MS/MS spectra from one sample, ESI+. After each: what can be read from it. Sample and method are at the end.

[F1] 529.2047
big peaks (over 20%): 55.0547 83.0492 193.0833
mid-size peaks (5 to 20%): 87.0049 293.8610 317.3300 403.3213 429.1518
Main product ions: 429.1518 C21H26NaO8+, 193.0833 C9H14NaO3+, 87.0049 CH4NaO3+, 83.0492 C5H7O+, 55.0547 C4H7+. [M+Na]+ of C26H34O10, probably Neohelmanthicin A, CC=C(C)C(=O)OC(c1cc(OC)c2c(c1)OCO2)C(C)OC(=O)C(C)(O)C(C)OC(=O)C(C)=CC. Estimated probability 0.71. RT = 791 s.
Chance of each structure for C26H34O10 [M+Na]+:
71% Neohelmanthicin A, CC=C(C)C(=O)OC(c1cc(OC)c2c(c1)OCO2)C(C)OC(=O)C(C)(O)C(C)OC(=O)C(C)=CC
3% CC=C(C)C(=O)OC(c1cc(OC)c2c(c1)OCO2)C(C)OC(=O)C(C)(OC(=O)C(C)=CC)C(C)O
26% other

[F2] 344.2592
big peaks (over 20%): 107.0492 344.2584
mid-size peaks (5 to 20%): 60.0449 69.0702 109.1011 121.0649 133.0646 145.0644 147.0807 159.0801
Tentative composition C22H34NO2+. This ion alone may not settle the call. Estimated probability 0.76. RT = 671 s

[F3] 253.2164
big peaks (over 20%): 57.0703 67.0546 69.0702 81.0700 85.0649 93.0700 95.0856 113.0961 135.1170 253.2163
[M+H-H2O]+ of C16H30O3; best candidate, uncertain: 10-keto palmitic acid, CCCCCCC(=O)CCCCCCCCC(=O)O. Estimated probability 0.55. RT = 788 s.
Chance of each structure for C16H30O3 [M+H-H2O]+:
55% 10-keto palmitic acid, CCCCCCC(=O)CCCCCCCCC(=O)O
45% other

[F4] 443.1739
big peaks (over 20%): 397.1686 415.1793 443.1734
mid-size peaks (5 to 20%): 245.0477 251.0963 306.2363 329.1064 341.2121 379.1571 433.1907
Neutral losses: CO to 415.1793, CH2O2 to 397.1686, CH2O2 + H2O to 379.1571. RT = 750 s

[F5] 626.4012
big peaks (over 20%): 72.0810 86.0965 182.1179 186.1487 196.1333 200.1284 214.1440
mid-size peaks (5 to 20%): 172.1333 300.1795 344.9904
[M+H]+ of C32H55N3O9; a weak lead is CCC1OC(=O)C(C(C)C)N(C)C(=O)C(C(C)C)OC(=O)C(C(C)C)N(C)C(=O)C(C(C)C)OC(=O)C(C(C)C)N(C)C1=O or something close to it. Estimated probability 0.51. RT = 834 s.
Chance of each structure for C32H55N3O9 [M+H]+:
11% CCC1OC(=O)C(C(C)C)N(C)C(=O)C(C(C)C)OC(=O)C(C(C)C)N(C)C(=O)C(C(C)C)OC(=O)C(C(C)C)N(C)C1=O
8% enniatin K1, CCC1C(=O)OC(C(C)C)C(=O)N(C)C(C(C)C)C(=O)OC(C(C)C)C(=O)N(C)C(C(C)C)C(=O)OC(C(C)C)C(=O)N1C
6% enniatin B2, CC(C)C1NC(=O)C(C(C)C)OC(=O)C(C(C)C)N(C)C(=O)C(C(C)C)OC(=O)C(C(C)C)N(C)C(=O)C(C(C)C)OC1=O
75% other

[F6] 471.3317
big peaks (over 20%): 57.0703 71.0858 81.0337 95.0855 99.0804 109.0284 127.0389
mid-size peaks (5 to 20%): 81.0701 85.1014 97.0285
Low-mass fragments fit 127.0389 C6H7O3+, 99.0804 C6H11O+, 71.0858 C5H11+. RT = 876 s

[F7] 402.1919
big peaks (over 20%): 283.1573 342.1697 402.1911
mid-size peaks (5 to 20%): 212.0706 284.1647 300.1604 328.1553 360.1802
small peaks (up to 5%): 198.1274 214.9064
Neutral losses: C2H2O to 360.1802, C2H4O2 to 342.1697. Peaks explained: 360.1802 C20H26NO5+, 342.1697 C20H24NO4+, 328.1553 C19H22NO4+, 300.1604 C18H22NO3+, 284.1647 C18H22NO2+, 212.0706 C13H10NO2+. Tentative composition C22H28NO6+. Estimated probability 0.70. RT = 681 s.
Chance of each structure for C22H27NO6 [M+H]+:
11% CCC(C)C=C(C)C=Cc1cc2c(cn1)C(=O)C(C)(OC(C)=O)C2(O)C(=O)OC
3% CCC(C)C=C(C)C=Cc1cc2c(cn1)C(=O)C(C)(O)C2(OC(C)=O)C(=O)OC (in silico)
3% COc1ccc2c3c1OC1C(OC(C)=O)CCC4(OC(C)=O)C(C2)N(C)CCC314
83% other

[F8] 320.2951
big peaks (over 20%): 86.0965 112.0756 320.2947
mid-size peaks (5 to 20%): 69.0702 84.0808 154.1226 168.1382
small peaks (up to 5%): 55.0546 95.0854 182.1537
Main product ions: 112.0756 C6H10NO+, 86.0965 C5H12N+, 69.0702 C5H9+. A weak lead: FA 16:2 amide of piperidine, C21H37NO, [M+H]+. Estimated probability 0.81. RT = 792 s

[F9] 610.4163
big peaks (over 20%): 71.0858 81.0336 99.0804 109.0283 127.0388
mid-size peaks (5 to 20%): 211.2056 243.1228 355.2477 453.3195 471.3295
Low-mass fragments fit 127.0388 C6H7O3+, 99.0804 C6H11O+, 71.0858 C5H11+. RT = 879 s

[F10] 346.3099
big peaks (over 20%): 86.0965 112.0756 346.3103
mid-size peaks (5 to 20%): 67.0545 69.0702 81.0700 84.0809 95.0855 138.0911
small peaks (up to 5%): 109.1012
Likely formula C23H39NO ([M+H]+, ion C23H40NO+). Class: Piperidines. Estimated probability 0.97. RT = 892 s

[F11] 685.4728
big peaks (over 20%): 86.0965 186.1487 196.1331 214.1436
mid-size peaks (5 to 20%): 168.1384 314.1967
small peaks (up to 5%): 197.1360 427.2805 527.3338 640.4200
[M+NH4]+ of C35H61N3O9; a weak lead is Enniatin I, CCC(C)C1OC(=O)C(C(C)C)N(C)C(=O)C(C(C)C)OC(=O)C(C(C)C)N(C)C(=O)C(C(C)CC)OC(=O)C(C(C)C)N(C)C1=O or something close to it. Estimated probability 0.52. RT = 893 s

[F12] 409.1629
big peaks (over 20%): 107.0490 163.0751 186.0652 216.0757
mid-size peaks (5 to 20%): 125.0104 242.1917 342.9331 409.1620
Low-mass fragments fit 107.0490 C7H7O+. Ranked ion formulas (unconfirmed): C17H30O9P+ (81% of fragment height). RT = 645 s

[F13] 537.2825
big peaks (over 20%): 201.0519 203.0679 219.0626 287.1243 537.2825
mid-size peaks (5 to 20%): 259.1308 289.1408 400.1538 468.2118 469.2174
Tentative composition C30H42NaO7+. Estimated probability 0.76. RT = 883 s

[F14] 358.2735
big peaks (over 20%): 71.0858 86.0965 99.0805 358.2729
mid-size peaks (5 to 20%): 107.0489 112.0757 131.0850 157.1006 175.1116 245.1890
Low-mass fragments fit 99.0805 C6H11O+, 86.0965 C5H12N+, 71.0858 C5H11+. Ranked ion formulas (unconfirmed): C23H36NO2+ (68% of fragment height). RT = 847 s

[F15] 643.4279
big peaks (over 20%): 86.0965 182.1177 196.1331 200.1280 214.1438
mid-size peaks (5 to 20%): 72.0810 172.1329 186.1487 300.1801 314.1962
[M+NH4]+ of C32H55N3O9; a weak lead is CCC1OC(=O)C(C(C)C)N(C)C(=O)C(C(C)C)OC(=O)C(C(C)C)N(C)C(=O)C(C(C)C)OC(=O)C(C(C)C)N(C)C1=O or something close to it. Estimated probability 0.52. RT = 833 s.
Chance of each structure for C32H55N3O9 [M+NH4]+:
19% CCC1OC(=O)C(C(C)C)N(C)C(=O)C(C(C)C)OC(=O)C(C(C)C)N(C)C(=O)C(C(C)C)OC(=O)C(C(C)C)N(C)C1=O
16% enniatin B2, CC(C)C1NC(=O)C(C(C)C)OC(=O)C(C(C)C)N(C)C(=O)C(C(C)C)OC(=O)C(C(C)C)N(C)C(=O)C(C(C)C)OC1=O
10% enniatin K1, CCC1C(=O)OC(C(C)C)C(=O)N(C)C(C(C)C)C(=O)OC(C(C)C)C(=O)N(C)C(C(C)C)C(=O)OC(C(C)C)C(=O)N1C
55% other

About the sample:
Instrument: Q Exactive
Preparation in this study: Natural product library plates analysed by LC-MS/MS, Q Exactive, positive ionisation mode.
Study design: A library of natural product samples arranged in multi-well plates was profiled by LC-MS/MS in positive mode on a Q Exactive for GNPS spectral library building. No treatment comparison is designed.
Method: Q Exactive, positive mode
Material: natural product library plate
Project: NIH NPAC ACONN Natural Products - Q-Exactive - Positive
